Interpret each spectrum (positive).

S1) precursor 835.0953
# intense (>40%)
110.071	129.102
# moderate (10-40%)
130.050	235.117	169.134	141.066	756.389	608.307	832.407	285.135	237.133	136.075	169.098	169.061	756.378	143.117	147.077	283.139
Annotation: Small ions: 130.050 C5H8NO3+. Formula: undetermined. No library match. The spectrum may be mixed. Eluted at 590 s. Collision energy 15.

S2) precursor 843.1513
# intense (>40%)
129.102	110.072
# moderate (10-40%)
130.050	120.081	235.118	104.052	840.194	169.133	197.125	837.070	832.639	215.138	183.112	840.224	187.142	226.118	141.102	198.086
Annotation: Small ions: 130.050 C5H8NO3+, 120.081 C8H10N+. Formula: undetermined. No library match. The spectrum may be mixed. Eluted at 595 s. Collision energy 15.

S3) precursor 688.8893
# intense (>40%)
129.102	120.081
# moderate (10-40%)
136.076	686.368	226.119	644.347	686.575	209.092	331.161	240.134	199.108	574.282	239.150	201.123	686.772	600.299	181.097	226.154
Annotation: Small ions: 120.081 C8H10N+. Formula: undetermined. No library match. The spectrum may be mixed. Eluted at 603 s. Collision energy 15.

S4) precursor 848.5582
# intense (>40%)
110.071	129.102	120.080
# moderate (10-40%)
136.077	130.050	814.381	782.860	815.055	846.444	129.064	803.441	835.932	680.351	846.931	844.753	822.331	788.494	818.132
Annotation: Small ions: 136.077 C8H10NO+, 130.050 C5H8NO3+, 120.080 C8H10N+. Formula: undetermined. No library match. The spectrum may be mixed. Eluted at 613 s. Collision energy 15.

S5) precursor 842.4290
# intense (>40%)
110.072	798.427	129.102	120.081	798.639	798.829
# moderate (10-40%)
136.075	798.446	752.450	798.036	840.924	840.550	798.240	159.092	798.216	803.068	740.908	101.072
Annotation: Neutral losses: CO2 to 798.446. Small ions: 120.081 C8H10N+, 101.072 C4H9N2O+. Formula: undetermined. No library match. The spectrum may be mixed. Eluted at 615 s. Collision energy 15.

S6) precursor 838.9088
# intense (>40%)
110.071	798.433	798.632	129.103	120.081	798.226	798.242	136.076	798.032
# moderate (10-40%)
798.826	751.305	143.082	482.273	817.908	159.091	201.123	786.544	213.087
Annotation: Small ions: 120.081 C8H10N+. Formula: undetermined. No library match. The spectrum may be mixed. Eluted at 616 s. Collision energy 15.

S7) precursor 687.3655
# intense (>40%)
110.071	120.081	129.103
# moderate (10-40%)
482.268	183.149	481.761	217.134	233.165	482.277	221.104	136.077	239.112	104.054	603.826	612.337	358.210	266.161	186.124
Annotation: Small ions: 136.077 C8H10NO+, 129.103 C6H13N2O+, 120.081 C8H10N+. Formula: undetermined. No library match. The spectrum may be mixed. Eluted at 620 s. Collision energy 15.

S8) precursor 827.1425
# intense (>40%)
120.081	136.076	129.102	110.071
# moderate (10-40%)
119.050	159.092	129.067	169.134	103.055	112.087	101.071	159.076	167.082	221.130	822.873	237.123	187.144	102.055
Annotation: Small ions: 169.134 C9H17N2O+, 120.081 C8H10N+, 103.055 C8H7+, 102.055 C4H8NO2+, 101.071 C4H9N2O+. Formula: undetermined. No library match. The spectrum may be mixed. Eluted at 621 s. Collision energy 15.

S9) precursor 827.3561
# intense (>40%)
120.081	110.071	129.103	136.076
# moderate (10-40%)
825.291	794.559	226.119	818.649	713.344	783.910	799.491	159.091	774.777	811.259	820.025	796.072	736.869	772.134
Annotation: Small ions: 159.091 C10H11N2+, 120.081 C8H10N+. Formula: undetermined. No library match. The spectrum may be mixed. Eluted at 646 s. Collision energy 15.

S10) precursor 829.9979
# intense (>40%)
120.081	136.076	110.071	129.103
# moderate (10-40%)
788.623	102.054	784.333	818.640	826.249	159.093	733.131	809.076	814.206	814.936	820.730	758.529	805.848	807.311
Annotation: Small ions: 129.103 C6H13N2O+, 120.081 C8H10N+, 102.054 C4H8NO2+. Formula: undetermined. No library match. The spectrum may be mixed. Eluted at 646 s. Collision energy 15.

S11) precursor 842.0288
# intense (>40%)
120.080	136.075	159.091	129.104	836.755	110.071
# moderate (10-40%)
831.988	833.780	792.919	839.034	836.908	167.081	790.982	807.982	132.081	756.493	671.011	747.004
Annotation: Small ions: 132.081 C9H10N+. Formula: undetermined. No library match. The spectrum may be mixed. Eluted at 647 s. Collision energy 15.

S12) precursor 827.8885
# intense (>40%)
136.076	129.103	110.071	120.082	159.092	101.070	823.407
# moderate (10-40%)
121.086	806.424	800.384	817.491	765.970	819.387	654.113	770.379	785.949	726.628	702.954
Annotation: Small ions: 121.086 C5H13O3+, 120.082 C8H10N+, 101.070 C4H9N2O+. Formula: undetermined. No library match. The spectrum may be mixed. Eluted at 660 s. Collision energy 15.

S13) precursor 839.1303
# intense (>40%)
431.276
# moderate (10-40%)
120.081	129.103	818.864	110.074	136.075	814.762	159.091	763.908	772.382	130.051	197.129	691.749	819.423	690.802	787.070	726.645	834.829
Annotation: Small ions: 129.103 C6H13N2O+, 120.081 C8H10N+. Formula: undetermined. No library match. The spectrum may be mixed. Eluted at 664 s. Collision energy 15.

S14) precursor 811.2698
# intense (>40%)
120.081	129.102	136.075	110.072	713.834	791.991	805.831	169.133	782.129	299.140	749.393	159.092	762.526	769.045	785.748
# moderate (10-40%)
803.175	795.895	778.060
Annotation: Small ions: 120.081 C8H10N+. Formula: undetermined. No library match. The spectrum may be mixed. Eluted at 665 s. Collision energy 15.

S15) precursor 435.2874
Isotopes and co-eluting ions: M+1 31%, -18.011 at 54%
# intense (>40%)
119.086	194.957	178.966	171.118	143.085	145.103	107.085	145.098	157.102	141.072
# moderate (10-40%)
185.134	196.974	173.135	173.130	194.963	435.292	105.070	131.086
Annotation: Tentative composition C29H39O3+. Some main peaks are unassigned, so the spectrum may be mixed. Eluted at 669 s. Collision energy 15.

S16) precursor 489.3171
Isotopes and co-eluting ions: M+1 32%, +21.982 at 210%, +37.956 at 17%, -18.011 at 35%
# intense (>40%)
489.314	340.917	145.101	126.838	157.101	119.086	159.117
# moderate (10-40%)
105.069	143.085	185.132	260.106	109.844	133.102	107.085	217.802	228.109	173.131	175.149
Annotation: Small ions: 159.117 C12H15+, 145.101 C11H13+, 143.085 C11H11+, 133.102 C10H13+, 119.086 C9H11+. Formula: undetermined. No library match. Eluted at 670 s. Collision energy 15.

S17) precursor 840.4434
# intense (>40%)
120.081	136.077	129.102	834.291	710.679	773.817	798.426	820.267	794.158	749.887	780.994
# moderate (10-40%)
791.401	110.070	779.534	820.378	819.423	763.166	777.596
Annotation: Small ions: 136.077 C8H10NO+, 120.081 C8H10N+. Formula: undetermined. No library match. The spectrum may be mixed. Eluted at 671 s. Collision energy 15.

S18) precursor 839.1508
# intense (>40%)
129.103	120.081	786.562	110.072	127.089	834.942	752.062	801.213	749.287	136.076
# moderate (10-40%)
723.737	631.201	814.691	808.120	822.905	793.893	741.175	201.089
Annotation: Small ions: 120.081 C8H10N+. Formula: undetermined. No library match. The spectrum may be mixed. Eluted at 677 s. Collision energy 15.

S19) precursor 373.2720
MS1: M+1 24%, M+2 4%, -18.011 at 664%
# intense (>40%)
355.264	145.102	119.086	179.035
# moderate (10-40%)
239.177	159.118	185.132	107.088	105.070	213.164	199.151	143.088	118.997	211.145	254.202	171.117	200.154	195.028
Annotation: Composition C24H37O3+; not identified further. Eluted at 694 s. Collision energy 15.

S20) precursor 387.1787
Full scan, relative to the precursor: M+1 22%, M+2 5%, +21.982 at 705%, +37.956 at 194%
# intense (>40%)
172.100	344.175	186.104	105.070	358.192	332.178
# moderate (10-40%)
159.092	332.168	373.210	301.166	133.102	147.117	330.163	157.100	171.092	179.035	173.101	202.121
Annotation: Tentative composition C22H27O6+. A better scan would help confirm this. Some main peaks are unassigned, so the spectrum may be mixed. Eluted at 704 s. Collision energy 15.

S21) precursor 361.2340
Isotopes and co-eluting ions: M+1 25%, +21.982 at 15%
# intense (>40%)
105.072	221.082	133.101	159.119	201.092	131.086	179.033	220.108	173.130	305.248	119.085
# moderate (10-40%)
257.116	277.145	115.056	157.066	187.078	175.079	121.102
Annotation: Tentative composition C22H33O4+. Some main peaks are unassigned, so the spectrum may be mixed. Eluted at 733 s. Collision energy 15.

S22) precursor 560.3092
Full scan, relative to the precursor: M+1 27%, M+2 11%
# intense (>40%)
104.107 [C5H14NO+]	501.237 [C23H43KO7P+]	560.309 [precursor]
# moderate (10-40%)
502.240	184.074
# faint (<10%)
503.229	105.112	341.303 [C21H41O3+]	342.303 [C20H40NO3+]	119.086	215.109	275.124	185.129	251.144	388.212	557.235	263.108	153.057
Annotation: Probably LPC 18:1, C26H52NO7P, as [M+K]+. Eluted at 784 s. Collision energy 15.

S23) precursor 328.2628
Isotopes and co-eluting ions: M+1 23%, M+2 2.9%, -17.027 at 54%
# intense (>40%)
131.086 [C10H11+]	141.071 [C11H9+]	117.071 [C9H9+]	119.087	311.238 [C22H31O+]	171.117 [C13H15+]	145.102 [C11H13+]	155.085 [C12H11+]	129.070 [C10H9+]	173.133 [C13H17+]
# moderate (10-40%)
133.101 [C10H13+]	105.070 [C8H9+]	182.108	143.088	183.114	175.147 [C13H19+]	143.083	121.102 [C9H13+]
Annotation: Tentative composition C22H34NO+. Eluted at 799 s. Collision energy 15.
Ranked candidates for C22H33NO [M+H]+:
  CC(=O)NCC1(C)CCCC2(C)c3ccc(C(C)C)cc3CCC12: 0.15
  CC(CN)C1CCC2C3C=CC4=CC(=O)CCC4(C)C3CCC12C: 0.06
  none of these: 0.79

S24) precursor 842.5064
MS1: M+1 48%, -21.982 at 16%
# intense (>40%)
842.507 [precursor]	783.432 [C43H69KO8P+]
# moderate (10-40%)
784.438	661.476	184.074	785.438	785.467	659.444	662.479
# faint (<10%)
786.443	660.451	786.463	785.485 [C44H75KO7P+]	786.481 [C43H74KNO7P+]	162.955	660.433	505.230	661.443
Annotation: Probably PC 38:7, C46H78NO8P, as [M+K]+. This ion alone may not settle the call. Eluted at 853 s. Collision energy 15.

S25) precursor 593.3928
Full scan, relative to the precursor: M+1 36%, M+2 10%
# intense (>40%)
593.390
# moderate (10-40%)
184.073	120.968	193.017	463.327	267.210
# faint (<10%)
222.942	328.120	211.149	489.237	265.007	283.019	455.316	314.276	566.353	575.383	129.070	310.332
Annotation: Neutral losses: H2O to 575.383. Small ions: 129.070 C10H9+. Formula: undetermined. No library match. Eluted at 890 s. Collision energy 15.

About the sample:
Instrument: Waters SYNAPT G2-S
